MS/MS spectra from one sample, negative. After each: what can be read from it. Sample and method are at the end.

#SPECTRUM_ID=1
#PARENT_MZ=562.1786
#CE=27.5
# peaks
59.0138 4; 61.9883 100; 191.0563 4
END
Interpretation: Candidate ion formulas, none certain: C23H32NO15- (score 0.59, explains 100%).

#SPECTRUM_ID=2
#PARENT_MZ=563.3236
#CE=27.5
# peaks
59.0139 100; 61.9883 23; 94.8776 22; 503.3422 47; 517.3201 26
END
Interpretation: Neutral losses: CH2O2 to 517.3201. Fragments with one fitting formula: 59.0139 C2H3O2-.

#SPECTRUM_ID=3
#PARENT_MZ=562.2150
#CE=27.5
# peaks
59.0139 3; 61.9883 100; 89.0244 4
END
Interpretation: Candidate ion formulas, none certain: C24H36NO14- (score 0.60, explains 100%).

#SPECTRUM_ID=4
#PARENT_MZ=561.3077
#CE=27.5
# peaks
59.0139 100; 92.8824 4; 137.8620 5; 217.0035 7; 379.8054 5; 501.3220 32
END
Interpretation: Fragments with one fitting formula: 59.0139 C2H3O2-.

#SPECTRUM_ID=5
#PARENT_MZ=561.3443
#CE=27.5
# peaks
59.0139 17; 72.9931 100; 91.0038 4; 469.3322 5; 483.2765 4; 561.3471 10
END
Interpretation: Fragments with one fitting formula: 72.9931 C2HO3-, 59.0139 C2H3O2-. Candidate ion formulas, none certain: C33H45N4O4- (score 0.23, explains 88%).

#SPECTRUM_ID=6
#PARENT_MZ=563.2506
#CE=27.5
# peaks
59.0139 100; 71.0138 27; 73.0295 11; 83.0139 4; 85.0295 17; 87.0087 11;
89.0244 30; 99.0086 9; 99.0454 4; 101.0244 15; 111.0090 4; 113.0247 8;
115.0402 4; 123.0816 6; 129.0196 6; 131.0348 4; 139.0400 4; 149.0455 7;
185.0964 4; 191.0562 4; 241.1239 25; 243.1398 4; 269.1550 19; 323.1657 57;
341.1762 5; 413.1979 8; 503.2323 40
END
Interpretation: Tentative composition C29H39O11-. Estimated probability 0.59.
Candidates for C28H38O9 [M+HCOO]-, with the chance of each: CC12CCC3C(CCC4=CC(OC5OCC(O)C(O)C5O)CCC43C=O)C1(O)CCC2C1=CC(=O)OC1 10%; none of these 90%
Peak formulas, by exact mass: 413.1979 C24H29O6-; 341.1762 C21H25O4-; 323.1657 C21H23O3-; 269.1550 C18H21O2-; 241.1239 C16H17O2-; 149.0455 C5H9O5-; 129.0196 C5H5O4-; 123.0816 C8H11O-; 113.0247 C5H5O3-; 111.0090 C5H3O3-; 101.0244 C4H5O3-; 99.0086 C4H3O3-; 89.0244 C3H5O3-; 87.0087 C3H3O3-; 85.0295 C4H5O2-; 83.0139 C4H3O2-; 73.0295 C3H5O2-; 71.0138 C3H3O2-; 59.0139 C2H3O2-

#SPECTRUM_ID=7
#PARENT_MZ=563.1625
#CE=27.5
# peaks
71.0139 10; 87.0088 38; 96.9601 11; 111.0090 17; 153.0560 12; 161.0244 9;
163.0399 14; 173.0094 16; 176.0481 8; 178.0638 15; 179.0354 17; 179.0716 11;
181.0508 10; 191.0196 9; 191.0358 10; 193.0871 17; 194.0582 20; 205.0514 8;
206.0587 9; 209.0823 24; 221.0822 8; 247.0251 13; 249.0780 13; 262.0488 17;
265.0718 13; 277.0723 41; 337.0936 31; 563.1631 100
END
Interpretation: Tentative composition C23H31O16-. Estimated probability 0.83.
Peak formulas, by exact mass: 563.1631 precursor; 337.0936 C16H17O8-; 277.0723 C14H13O6-; 265.0718 C13H13O6-; 262.0488 C13H10O6-•; 249.0780 C13H13O5-; 247.0251 C12H7O6-; 221.0822 C12H13O4-; 209.0823 C11H13O4-; 206.0587 C11H10O4-•; 205.0514 C11H9O4-; 194.0582 C10H10O4-•; 193.0871 C11H13O3-; 191.0358 C10H7O4-; 191.0196 C6H7O7-; 181.0508 C9H9O4-; 179.0716 C10H11O3-; 179.0354 C9H7O4-; 178.0638 C10H10O3-•; 176.0481 C10H8O3-•; 173.0094 C6H5O6-; 163.0399 C9H7O3-; 161.0244 C9H5O3-; 153.0560 C8H9O3-; 111.0090 C5H3O3-; 87.0088 C3H3O3-; 71.0139 C3H3O2-

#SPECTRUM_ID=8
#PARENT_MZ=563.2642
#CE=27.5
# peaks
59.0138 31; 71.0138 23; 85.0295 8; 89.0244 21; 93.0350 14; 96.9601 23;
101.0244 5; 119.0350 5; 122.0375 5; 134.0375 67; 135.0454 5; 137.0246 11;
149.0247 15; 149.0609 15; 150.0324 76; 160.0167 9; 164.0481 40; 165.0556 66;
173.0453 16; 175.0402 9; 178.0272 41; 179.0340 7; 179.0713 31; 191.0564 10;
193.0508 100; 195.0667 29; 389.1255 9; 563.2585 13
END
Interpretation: Candidate ion formulas, none certain: C33H39O8- (score 0.88, explains 95%). Top candidate: [M-H]- of C33H40O8. If C33H39O8-: fragments: 389.1255 C20H21O8-, 195.0667 C10H11O4-, 193.0508 C10H9O4-, 191.0564 C7H11O6-, 179.0713 C10H11O3-, 175.0402 C10H7O3-, 173.0453 C7H9O5-, 165.0556 C9H9O3-, 149.0609 C9H9O2-, 149.0247 C8H5O3-, 137.0246 C7H5O3-, 135.0454 C8H7O2-, 119.0350 C4H7O4-, 101.0244 C4H5O3-, 93.0350 C6H5O-, 89.0244 C3H5O3-, 85.0295 C4H5O2-, 71.0138 C3H3O2-, 59.0138 C2H3O2-.

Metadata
Organism listed for the study: Crataegus pinnatifida
Mass spectrometer: Q Exactive
Dataset: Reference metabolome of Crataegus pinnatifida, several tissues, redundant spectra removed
